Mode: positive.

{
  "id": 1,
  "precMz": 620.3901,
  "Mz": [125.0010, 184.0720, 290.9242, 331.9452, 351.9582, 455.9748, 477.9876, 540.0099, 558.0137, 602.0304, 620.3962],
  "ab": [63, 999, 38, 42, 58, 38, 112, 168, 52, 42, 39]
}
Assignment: The ion is C31H59NO9P+. It comes off at 427 s.

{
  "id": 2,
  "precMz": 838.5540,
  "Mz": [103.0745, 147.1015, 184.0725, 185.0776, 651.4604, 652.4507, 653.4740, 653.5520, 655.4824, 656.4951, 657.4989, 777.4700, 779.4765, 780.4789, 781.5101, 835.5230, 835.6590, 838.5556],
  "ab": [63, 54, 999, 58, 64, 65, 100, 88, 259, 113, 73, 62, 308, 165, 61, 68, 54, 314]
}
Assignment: Ion C46H81NO10P+, likely [M+H]+ of C46H80NO10P; structure open. A better scan would help confirm this. Estimated probability 0.72. It comes off at 526 s.
Peaks:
  m/z 838.5556 C46H81NO10P+ precursor
  m/z 780.4789 C42H71NO10P+ loss of C4H10
  m/z 657.4989 C41H70O4P+
  m/z 653.4740 C34H70O9P+
  m/z 651.4604 C34H68O9P+
  m/z 147.1015 C7H15O3+

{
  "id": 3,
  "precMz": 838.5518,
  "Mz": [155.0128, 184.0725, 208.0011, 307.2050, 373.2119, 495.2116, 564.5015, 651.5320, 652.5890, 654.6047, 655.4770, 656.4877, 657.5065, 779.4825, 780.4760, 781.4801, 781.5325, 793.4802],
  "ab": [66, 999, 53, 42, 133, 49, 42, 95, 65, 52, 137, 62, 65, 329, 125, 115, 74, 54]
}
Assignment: Ion formula probably C46H81NO10P+. Likely class: Glycerophospholipids. A better scan would help confirm this. Estimated probability 0.76. It comes off at 492 s.
Peaks:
  m/z 779.4825 C43H72O10P+ loss of C3H9N
  m/z 652.5890 C40H78NO5+
  m/z 564.5015 C35H66NO4+
  m/z 373.2119 C18H31NO7+•
  m/z 208.0011 C5H7NO6P+

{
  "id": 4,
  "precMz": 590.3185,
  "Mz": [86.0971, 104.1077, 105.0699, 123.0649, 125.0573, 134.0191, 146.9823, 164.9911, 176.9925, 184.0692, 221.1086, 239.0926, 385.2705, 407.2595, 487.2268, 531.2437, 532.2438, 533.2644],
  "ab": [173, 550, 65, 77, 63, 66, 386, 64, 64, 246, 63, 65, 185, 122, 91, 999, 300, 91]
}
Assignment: The ion is C30H50NNaO7P+. Likely class: Glycerophospholipids. Estimated probability 0.97. It comes off at 386 s.
Peaks:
  m/z 533.2644 C27H43NaO7P+ loss of C3H7N
  m/z 532.2438 C26H40NNaO7P+ loss of C4H10
  m/z 407.2595 C27H35O3+
  m/z 176.9925 C3H7NaO5P+
  m/z 146.9823 C2H5NaO4P+
  m/z 125.0573 C5H10NaO2+
  m/z 123.0649 C4H11O4+
  m/z 105.0699 C8H9+
  m/z 104.1077 C5H14NO+
  m/z 86.0971 C5H12N+

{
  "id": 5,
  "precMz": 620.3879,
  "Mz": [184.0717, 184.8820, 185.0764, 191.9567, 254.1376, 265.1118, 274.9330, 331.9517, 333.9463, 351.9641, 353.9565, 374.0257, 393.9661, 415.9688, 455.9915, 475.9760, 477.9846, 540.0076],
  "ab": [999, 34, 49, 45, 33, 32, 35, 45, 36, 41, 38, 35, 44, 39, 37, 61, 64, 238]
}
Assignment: Ion formula probably C31H59NO9P+. It comes off at 438 s.

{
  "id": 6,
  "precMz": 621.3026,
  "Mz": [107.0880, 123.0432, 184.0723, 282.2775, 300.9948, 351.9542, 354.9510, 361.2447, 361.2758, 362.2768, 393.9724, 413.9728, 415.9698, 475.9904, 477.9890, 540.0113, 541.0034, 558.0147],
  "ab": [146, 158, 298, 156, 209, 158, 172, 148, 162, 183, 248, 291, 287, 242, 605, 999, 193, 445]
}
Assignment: The ion is C29H50O12P+. A better scan would help confirm this. Much of the strong signal is not assigned to this ion. It comes off at 388 s.

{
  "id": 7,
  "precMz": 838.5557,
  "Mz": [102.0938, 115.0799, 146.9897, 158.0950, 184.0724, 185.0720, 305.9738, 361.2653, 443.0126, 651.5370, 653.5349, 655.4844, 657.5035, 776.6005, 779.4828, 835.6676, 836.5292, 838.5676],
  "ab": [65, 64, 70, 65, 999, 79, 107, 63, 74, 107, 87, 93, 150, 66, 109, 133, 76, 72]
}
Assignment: Ion formula probably C46H81NO10P+. Estimated probability 0.80. It comes off at 476 s.
Peaks:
  m/z 838.5676 C46H81NO10P+ precursor
  m/z 779.4828 C43H72O10P+ loss of C3H9N
  m/z 657.5035 C41H70O4P+
  m/z 655.4844 C41H68O4P+
  m/z 653.5349 C39H73O7+

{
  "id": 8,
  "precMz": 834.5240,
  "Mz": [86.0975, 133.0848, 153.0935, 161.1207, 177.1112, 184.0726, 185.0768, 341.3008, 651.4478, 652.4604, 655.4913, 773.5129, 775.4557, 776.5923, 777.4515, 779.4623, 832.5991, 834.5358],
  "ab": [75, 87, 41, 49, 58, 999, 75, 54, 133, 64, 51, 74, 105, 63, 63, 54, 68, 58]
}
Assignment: Tentatively CCC=CC(O)CC=CC=CCC=CCC=CCCCC(=O)OC(COC(=O)CCCCCCCCc1oc(CCC)c(C)c1C)COP(=O)([O-])OCC[N+](C)(C)C or a related isomer (C46H76NO10P, [M+H]+). Likely class: Glycerophospholipids. Estimated probability 0.50. It comes off at 524 s.
Peaks:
  m/z 834.5358 C46H77NO10P+ precursor
  m/z 775.4557 C43H68O10P+ loss of C3H9N
  m/z 773.5129 C45H74O8P+ loss of CH3NO2
  m/z 652.4604 C40H62NO6+
  m/z 86.0975 C5H12N+

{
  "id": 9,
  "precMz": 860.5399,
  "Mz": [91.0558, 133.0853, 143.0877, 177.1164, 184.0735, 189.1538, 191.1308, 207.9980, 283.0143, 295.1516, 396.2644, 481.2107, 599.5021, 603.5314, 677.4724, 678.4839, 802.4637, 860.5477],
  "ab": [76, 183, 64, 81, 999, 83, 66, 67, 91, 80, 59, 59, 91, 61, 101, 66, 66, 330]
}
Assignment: Ion formula probably C48H79NO10P+. A better scan would help confirm this. Estimated probability 0.72. It comes off at 531 s.
Peaks:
  m/z 860.5477 C48H79NO10P+ precursor
  m/z 802.4637 C44H69NO10P+ loss of C4H10
  m/z 677.4724 C43H66O4P+
  m/z 599.5021 C39H67O4+

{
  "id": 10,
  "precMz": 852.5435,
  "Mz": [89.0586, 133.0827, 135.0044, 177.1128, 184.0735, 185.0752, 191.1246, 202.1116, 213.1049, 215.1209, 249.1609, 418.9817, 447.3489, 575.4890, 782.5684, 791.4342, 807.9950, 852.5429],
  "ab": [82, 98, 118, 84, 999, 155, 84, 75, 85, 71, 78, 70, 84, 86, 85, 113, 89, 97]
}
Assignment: Ion formula probably C48H80NNaO8P+. Another ion of the same compound would help confirm this. Estimated probability 0.56. It comes off at 547 s.
Peaks:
  m/z 852.5429 C48H80NNaO8P+ precursor
  m/z 447.3489 C28H47O4+

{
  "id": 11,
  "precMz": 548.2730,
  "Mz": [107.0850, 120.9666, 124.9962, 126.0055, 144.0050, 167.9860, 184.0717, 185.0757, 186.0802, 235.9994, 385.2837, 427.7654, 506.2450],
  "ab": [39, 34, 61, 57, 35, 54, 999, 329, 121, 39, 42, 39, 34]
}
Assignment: Ion formula probably C27H44NNaO7P+. A better scan would help confirm this. Estimated probability 0.78. It comes off at 378 s.

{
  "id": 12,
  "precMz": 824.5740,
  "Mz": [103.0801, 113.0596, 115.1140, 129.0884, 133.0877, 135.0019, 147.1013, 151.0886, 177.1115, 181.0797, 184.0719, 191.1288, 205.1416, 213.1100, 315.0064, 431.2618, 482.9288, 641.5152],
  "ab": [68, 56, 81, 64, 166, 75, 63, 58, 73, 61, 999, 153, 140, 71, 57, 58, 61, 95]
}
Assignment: Ion formula probably C46H83NO9P+. It comes off at 561 s.

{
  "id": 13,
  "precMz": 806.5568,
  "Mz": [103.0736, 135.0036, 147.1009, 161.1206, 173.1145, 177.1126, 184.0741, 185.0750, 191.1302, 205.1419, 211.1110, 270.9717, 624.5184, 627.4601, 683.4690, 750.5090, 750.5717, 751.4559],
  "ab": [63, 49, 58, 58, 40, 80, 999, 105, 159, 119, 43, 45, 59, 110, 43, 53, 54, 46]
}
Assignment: Tentatively the lipid PC 38:7 (C46H78NO8P, [M+H]+). What was isolated is the M+2 isotope of that ion. Estimated probability 0.54. It comes off at 559 s.

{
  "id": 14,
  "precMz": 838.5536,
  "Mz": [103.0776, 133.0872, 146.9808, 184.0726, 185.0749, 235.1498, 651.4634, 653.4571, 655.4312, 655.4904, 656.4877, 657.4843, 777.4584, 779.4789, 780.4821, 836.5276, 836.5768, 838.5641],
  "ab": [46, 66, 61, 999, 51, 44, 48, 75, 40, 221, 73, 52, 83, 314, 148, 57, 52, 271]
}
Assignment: Ion C46H81NO10P+, likely [M+H]+ of C46H80NO10P; structure open. Likely class: Glycerophospholipids. Estimated probability 0.77. It comes off at 525 s.
Peaks:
  m/z 838.5641 C46H81NO10P+ precursor
  m/z 655.4904 C34H72O9P+
  m/z 653.4571 C37H66O7P+
  m/z 235.1498 C18H19+

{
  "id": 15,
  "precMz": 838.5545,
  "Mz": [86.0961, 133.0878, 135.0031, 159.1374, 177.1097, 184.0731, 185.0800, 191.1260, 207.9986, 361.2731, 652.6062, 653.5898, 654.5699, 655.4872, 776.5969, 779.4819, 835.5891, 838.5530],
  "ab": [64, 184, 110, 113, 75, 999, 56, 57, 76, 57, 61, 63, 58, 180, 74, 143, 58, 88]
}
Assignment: Ion formula probably C46H81NO10P+. Likely class: Glycerophospholipids. Estimated probability 0.86. It comes off at 519 s.
Peaks:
  m/z 838.5530 C46H81NO10P+ precursor
  m/z 655.4872 C41H68O4P+
  m/z 654.5699 C39H76NO6+
  m/z 653.5898 C44H77O3+
  m/z 652.6062 C44H78NO2+
  m/z 361.2731 C23H37O3+
  m/z 159.1374 C9H19O2+
  m/z 86.0961 C5H12N+

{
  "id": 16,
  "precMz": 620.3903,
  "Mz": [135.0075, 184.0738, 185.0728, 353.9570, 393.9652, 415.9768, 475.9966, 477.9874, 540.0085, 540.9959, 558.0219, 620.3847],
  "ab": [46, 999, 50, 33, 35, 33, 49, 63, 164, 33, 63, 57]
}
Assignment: Ion formula probably C31H59NO9P+. It comes off at 431 s.

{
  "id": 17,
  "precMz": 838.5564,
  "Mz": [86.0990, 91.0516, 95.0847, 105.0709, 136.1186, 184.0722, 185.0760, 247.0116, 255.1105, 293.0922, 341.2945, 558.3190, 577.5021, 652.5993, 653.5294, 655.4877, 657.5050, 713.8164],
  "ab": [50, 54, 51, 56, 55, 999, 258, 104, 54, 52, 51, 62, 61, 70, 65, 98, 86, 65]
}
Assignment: Ion formula probably C46H81NO10P+. It comes off at 471 s.

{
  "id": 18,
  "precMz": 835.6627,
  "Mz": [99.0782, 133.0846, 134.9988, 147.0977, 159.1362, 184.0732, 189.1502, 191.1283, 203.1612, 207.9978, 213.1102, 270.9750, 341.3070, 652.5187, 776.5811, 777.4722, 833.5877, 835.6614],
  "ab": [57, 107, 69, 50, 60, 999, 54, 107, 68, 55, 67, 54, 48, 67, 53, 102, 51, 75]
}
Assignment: Ion C49H92N2O6P+, likely [M+H]+ of C49H91N2O6P; structure open. Likely class: Sphingolipids. Estimated probability 0.76. It comes off at 552 s.

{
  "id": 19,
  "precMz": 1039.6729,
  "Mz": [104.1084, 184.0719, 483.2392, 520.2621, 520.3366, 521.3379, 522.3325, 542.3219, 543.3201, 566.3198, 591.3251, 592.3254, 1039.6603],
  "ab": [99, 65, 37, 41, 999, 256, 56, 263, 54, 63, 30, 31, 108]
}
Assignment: Ion formula probably C52H101N2O14P2+. Much of the strong signal is not assigned to this ion. It comes off at 384 s.

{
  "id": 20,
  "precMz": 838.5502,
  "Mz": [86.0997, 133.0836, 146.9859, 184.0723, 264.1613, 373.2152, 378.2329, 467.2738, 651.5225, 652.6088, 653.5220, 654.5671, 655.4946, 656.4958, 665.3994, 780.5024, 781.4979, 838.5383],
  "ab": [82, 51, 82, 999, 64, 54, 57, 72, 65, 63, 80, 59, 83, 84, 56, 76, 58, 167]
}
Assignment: Ion formula probably C46H81NO10P+. Likely class: Glycerophospholipids. A better scan would help confirm this. Estimated probability 0.73. It comes off at 489 s.
Peaks:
  m/z 654.5671 C39H76NO6+
  m/z 651.5225 C39H71O7+
  m/z 264.1613 C15H22NO3+

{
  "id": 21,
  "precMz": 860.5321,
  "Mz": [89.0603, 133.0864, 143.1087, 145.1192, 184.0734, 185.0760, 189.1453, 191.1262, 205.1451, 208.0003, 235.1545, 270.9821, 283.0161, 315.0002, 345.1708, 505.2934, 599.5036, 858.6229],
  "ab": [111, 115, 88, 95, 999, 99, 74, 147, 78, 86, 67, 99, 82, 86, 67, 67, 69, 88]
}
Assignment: Fragments with one fitting formula: 133.0864 C6H13O3+, 89.0603 C4H9O2+. Formula: undetermined. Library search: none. It comes off at 548 s.

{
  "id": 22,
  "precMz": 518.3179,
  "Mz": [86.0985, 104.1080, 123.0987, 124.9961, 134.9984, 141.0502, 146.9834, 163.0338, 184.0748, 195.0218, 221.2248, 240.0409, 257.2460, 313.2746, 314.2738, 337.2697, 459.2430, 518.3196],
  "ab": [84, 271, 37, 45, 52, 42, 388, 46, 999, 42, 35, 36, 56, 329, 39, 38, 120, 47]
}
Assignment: The ion is C24H50NNaO7P+. A better scan would help confirm this. It comes off at 392 s.

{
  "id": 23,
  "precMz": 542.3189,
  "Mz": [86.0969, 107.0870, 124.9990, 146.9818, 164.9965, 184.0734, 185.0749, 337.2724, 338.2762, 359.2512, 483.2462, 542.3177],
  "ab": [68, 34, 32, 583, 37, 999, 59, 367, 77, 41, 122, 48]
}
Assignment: Ion formula probably C26H50NNaO7P+. Estimated probability 0.87. It comes off at 378 s.
Peaks:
  m/z 542.3177 C26H50NNaO7P+ precursor
  m/z 483.2462 C23H41NaO7P+ loss of C3H9N
  m/z 146.9818 C2H5NaO4P+
  m/z 86.0969 C5H12N+

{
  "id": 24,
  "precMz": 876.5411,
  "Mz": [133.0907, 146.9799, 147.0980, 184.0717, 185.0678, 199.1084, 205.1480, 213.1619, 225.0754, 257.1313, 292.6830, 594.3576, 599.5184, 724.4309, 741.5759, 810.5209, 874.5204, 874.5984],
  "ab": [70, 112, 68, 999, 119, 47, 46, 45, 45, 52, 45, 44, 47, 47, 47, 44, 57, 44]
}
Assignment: Ion formula probably C50H80NNaO8P+. Another ion of the same compound would help confirm this. Estimated probability 0.53. It comes off at 539 s.
Peaks:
  m/z 225.0754 C11H13O5+
  m/z 185.0678 C8H11NO4+•

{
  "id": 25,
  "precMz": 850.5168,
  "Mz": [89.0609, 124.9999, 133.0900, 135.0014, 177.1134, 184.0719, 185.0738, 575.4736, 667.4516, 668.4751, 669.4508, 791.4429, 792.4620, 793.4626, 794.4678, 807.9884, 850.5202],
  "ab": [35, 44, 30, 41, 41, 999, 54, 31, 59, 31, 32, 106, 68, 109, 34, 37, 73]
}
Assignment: Ion formula probably C46H77NO11P+. It comes off at 507 s.

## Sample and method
Sample origin: Mus musculus
Mass spectrometer: maXis 4G
Treatment: glycocholic acid gavage
Material: gallbladder
Extract: methanol-water (7:3)
Dataset: Bile acids gavage experiment
